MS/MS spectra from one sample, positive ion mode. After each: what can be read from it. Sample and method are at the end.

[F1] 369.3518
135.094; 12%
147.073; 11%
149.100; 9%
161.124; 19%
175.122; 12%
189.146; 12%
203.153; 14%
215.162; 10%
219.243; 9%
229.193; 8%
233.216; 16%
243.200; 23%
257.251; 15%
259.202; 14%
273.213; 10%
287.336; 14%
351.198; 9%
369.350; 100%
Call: Tentative composition C27H45+. A better scan would help confirm this. Some main peaks are unassigned, so the spectrum may be mixed. RT 1791 s.

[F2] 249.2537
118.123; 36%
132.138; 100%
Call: Small ions: 132.138 C7H18NO+, 118.123 C6H16NO+. No formula scored well. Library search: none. RT 1791 s.

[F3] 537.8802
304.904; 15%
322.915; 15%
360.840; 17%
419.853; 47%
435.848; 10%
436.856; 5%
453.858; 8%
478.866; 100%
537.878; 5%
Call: Reads as inorganic or metal-containing ion. RT 1793 s.

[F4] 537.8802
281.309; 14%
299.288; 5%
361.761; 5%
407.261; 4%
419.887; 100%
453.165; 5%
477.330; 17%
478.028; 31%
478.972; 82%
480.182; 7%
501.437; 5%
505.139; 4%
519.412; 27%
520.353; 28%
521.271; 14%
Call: Reads as inorganic or metal-containing ion. A better scan would help confirm this. RT 1794 s.

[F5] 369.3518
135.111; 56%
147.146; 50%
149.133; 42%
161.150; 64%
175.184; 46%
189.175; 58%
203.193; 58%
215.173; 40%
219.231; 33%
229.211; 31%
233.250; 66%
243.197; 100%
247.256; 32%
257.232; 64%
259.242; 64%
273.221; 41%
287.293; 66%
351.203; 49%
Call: Composition C27H45+; not identified further. A better scan would help confirm this. RT 1802 s.

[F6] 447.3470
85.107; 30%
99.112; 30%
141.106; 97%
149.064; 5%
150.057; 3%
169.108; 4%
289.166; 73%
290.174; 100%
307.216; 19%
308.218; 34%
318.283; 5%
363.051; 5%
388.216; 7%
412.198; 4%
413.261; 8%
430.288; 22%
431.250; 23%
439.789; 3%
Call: Tentative composition C28H47O4+. A better scan would help confirm this. Some main peaks are unassigned, so the spectrum may be mixed. RT 1804 s.

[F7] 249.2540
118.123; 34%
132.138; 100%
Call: Small ions: 132.138 C7H18NO+, 118.123 C6H16NO+. No formula scored well. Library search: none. RT 1804 s.

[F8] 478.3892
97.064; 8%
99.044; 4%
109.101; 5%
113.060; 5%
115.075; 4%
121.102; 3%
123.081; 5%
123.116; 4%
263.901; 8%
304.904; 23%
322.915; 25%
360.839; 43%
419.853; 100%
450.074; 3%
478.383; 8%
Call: Tentative composition C29H52NO4+. A better scan would help confirm this. Some main peaks are unassigned, so the spectrum may be mixed. RT 1804 s.

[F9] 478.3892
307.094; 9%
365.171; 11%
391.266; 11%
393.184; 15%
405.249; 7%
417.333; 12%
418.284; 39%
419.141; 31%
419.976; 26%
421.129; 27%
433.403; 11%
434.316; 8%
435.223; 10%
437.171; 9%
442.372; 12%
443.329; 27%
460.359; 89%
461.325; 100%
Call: Tentative composition C29H52NO4+. A better scan would help confirm this. RT 1805 s.

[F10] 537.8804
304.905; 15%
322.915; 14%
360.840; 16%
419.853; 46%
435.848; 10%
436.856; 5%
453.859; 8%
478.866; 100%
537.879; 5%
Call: Reads as inorganic or metal-containing ion. RT 1808 s.

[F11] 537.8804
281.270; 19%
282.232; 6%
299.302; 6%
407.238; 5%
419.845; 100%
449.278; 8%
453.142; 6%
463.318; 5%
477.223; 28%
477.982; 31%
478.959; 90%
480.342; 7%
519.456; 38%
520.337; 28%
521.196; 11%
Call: Reads as inorganic or metal-containing ion. A better scan would help confirm this. RT 1809 s.

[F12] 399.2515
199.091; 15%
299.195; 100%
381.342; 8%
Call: Composition C18H40O7P+; not identified further. A better scan would help confirm this. Some main peaks are unassigned, so the spectrum may be mixed. RT 1812 s.

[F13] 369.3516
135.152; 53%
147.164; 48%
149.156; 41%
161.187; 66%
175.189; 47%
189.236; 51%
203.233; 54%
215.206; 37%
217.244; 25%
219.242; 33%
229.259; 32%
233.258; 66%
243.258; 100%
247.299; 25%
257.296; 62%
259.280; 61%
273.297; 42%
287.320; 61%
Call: Composition C27H45+; not identified further. A better scan would help confirm this. Some main peaks are unassigned, so the spectrum may be mixed. RT 1815 s.

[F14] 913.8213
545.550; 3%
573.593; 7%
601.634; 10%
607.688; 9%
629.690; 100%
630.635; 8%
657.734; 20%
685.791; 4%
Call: Composition C57H110NaO6+; not identified further. A better scan would help confirm this. RT 1822 s.

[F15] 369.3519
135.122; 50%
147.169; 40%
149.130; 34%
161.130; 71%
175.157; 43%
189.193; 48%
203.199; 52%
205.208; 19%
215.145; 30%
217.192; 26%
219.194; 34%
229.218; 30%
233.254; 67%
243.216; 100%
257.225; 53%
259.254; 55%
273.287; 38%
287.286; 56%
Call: Tentative composition C27H45+. A better scan would help confirm this. Some main peaks are unassigned, so the spectrum may be mixed. RT 1825 s.

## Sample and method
Organism or sample type: Homo sapiens
Acquired on: LTQ Velos ETD
Sample: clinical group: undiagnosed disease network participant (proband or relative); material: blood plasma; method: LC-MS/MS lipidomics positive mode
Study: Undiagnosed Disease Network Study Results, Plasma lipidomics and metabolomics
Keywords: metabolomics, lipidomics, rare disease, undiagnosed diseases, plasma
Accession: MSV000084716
